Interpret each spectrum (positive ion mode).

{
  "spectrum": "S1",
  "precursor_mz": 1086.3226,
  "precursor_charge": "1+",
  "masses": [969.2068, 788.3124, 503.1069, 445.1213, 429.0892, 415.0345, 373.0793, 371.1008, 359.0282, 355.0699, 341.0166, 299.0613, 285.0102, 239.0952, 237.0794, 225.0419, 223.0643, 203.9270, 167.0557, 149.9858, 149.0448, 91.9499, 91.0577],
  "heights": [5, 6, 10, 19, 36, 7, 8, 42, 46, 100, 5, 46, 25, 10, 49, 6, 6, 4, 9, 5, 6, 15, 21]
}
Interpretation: Reads as siloxane background ion. RT 476 s.

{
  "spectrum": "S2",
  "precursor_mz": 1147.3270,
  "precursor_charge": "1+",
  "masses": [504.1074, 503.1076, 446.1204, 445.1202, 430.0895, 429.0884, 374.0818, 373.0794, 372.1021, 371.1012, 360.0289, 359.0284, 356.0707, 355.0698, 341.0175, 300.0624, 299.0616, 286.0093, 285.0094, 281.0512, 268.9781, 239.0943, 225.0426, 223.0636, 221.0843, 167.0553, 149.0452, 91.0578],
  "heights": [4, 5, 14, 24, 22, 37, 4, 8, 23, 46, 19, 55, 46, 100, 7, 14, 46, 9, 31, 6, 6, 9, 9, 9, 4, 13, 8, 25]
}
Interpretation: Reads as siloxane background ion. RT 479 s.

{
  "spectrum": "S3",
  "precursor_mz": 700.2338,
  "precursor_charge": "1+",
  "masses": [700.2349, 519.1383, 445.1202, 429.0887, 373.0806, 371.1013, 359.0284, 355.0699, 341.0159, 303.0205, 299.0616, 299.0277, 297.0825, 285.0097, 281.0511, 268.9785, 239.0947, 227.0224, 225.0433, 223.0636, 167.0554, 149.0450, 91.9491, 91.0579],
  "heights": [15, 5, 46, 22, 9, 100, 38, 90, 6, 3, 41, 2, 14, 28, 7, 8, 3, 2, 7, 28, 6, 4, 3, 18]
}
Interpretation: Reads as siloxane background ion. RT 481 s.

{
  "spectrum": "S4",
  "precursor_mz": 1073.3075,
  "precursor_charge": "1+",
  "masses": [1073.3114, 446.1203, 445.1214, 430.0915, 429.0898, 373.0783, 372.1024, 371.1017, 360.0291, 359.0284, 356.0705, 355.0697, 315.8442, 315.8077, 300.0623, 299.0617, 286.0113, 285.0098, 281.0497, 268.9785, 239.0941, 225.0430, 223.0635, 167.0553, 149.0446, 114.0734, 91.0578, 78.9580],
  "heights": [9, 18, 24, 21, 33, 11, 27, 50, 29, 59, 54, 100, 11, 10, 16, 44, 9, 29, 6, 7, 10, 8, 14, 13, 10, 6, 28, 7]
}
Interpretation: Reads as siloxane background ion. RT 481 s.

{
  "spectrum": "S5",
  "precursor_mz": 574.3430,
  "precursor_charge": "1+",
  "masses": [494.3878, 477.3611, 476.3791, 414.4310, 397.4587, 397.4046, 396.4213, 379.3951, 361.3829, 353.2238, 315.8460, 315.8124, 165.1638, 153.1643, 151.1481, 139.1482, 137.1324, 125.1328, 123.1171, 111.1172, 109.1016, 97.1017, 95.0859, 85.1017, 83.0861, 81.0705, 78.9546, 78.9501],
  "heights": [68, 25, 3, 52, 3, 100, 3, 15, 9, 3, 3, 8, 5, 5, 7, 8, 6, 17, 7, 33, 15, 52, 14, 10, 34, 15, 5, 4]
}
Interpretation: Mass differences fit SO3 to 494.3878. Small ions: 165.1638 C12H21+, 153.1643 C11H21+, 151.1481 C11H19+, 139.1482 C10H19+, 137.1324 C10H17+, 125.1328 C9H17+, 123.1171 C9H15+, 111.1172 C8H15+, 109.1016 C8H13+, 97.1017 C7H13+, 95.0859 C7H11+, 85.1017 C6H13+, 83.0861 C6H11+, 81.0705 C6H9+. RT 486 s.

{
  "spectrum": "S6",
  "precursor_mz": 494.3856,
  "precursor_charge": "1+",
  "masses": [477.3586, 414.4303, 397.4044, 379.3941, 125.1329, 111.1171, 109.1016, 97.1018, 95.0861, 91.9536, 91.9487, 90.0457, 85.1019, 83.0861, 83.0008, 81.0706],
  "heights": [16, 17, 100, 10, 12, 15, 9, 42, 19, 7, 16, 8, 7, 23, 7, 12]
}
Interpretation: Ranked ion formulas (unconfirmed): C26H56NO5S+, score 0.10. Mass differences fit NH3 to 477.3586, SO3 to 414.4303. Small ions: 125.1329 C9H17+, 111.1171 C8H15+, 109.1016 C8H13+, 97.1018 C7H13+, 95.0861 C7H11+, 85.1019 C6H13+, 83.0861 C6H11+, 81.0706 C6H9+. RT 488 s.

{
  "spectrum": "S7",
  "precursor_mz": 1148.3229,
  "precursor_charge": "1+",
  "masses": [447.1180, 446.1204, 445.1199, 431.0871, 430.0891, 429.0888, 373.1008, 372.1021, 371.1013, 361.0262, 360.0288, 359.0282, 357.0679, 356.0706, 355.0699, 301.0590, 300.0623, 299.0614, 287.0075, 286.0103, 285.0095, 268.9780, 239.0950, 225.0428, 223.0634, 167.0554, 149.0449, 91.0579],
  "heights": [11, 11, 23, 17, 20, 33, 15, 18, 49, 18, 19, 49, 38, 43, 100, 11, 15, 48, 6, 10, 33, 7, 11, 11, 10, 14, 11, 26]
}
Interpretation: Reads as siloxane background ion. RT 488 s.

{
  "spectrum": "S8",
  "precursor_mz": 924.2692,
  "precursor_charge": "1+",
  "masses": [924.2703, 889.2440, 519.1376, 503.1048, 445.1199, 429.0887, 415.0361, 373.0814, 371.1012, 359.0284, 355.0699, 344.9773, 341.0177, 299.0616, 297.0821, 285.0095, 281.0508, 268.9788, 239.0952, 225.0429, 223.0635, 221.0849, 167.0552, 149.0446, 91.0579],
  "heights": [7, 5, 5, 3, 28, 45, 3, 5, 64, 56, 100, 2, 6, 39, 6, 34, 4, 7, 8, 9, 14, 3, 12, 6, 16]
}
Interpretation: Reads as siloxane background ion. RT 497 s.

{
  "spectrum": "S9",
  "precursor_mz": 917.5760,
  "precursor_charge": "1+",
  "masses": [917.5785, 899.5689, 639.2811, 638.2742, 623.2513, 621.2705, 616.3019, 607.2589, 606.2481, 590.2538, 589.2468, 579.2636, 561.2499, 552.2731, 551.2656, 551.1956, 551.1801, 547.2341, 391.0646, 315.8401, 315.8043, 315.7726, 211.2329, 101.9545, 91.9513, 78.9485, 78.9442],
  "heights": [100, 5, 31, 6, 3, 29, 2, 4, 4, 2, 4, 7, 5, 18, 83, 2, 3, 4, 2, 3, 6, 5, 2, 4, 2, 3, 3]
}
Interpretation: Tentative composition C56H77N4O7+. RT 501 s.
Peak assignments: m/z 547.2341 C33H31N4O4+ | m/z 551.2656 C33H35N4O4+ | m/z 561.2499 C34H33N4O4+ | m/z 579.2636 C34H35N4O5+ | m/z 589.2468 C35H33N4O5+ | m/z 606.2481 C37H36NO7+ | m/z 607.2589 C35H35N4O6+ | m/z 621.2705 C36H37N4O6+ | m/z 639.2811 C36H39N4O7+ | m/z 899.5689 C56H75N4O6+ | m/z 917.5785 C56H77N4O7+ precursor
Ranked candidates for C56H76N4O7 [M+H]+: C=Cc1c(C)c2cc3nc(c4c5nc(cc6[nH]c(cc1[nH]2)c(C)c6CC)C(C)=C5C(=O)OC4(OC)C(=O)OC)C(CCC(=O)OCC=C(C)CCCC(C)CCCC(C)CCCC(C)C)C3C, p=0.16 | C=Cc1c2[nH]c(c1C)C=C1N=C(C(=C(O)C(=O)OC)C3=NC(=CC4=NC(=C2)C(C)=C4CC)C(C)=C3C(=O)OC)C(CCC(=O)OCC=C(C)CCCC(C)CCCC(C)CCCC(C)C)C1C, p=0.06 | not listed, p=0.78

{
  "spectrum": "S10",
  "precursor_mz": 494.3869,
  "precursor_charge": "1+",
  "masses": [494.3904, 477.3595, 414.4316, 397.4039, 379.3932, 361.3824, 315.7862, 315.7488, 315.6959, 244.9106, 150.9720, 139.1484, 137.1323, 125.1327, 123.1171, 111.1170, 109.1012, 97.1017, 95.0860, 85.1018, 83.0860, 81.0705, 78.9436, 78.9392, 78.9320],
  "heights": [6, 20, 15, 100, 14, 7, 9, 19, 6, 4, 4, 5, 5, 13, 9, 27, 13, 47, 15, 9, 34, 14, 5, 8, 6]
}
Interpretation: Ranked ion formulas (unconfirmed): C26H56NO5S+, score 0.43. Mass differences fit NH3 to 477.3595, SO3 to 414.4316. Small ions: 139.1484 C10H19+, 137.1323 C10H17+, 125.1327 C9H17+, 123.1171 C9H15+, 111.1170 C8H15+, 109.1012 C8H13+, 97.1017 C7H13+, 95.0860 C7H11+, 85.1018 C6H13+, 83.0860 C6H11+, 81.0705 C6H9+. RT 510 s.

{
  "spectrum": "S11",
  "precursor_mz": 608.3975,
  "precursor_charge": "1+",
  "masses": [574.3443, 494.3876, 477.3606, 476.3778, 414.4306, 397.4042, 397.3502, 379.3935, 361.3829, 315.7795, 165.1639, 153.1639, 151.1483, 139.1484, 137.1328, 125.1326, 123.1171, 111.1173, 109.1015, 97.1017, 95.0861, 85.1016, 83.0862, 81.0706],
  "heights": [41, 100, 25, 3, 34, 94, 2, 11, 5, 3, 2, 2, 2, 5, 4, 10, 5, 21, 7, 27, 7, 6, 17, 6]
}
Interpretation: Small ions: 139.1484 C10H19+, 125.1326 C9H17+, 123.1171 C9H15+, 111.1173 C8H15+, 109.1015 C8H13+, 97.1017 C7H13+, 95.0861 C7H11+, 85.1016 C6H13+, 83.0862 C6H11+, 81.0706 C6H9+. RT 513 s.

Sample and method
Instrument: Q Exactive
Study design: Native metabolomics screen of a marine Rivularia cyanobacteria extract and its fractions for chymotrypsin-binding protease inhibitors. Purified compounds and SPE fractions were analysed by LC-MS/MS.
Material: purified rivulariapeptolide 1185
Method: metabolomics LC-MS/MS, positive mode, Q Exactive
Run type: standard
Dataset: Native Metabolomics Protease Inhibitor Screening of Cyanobacteria Extracts
MassIVE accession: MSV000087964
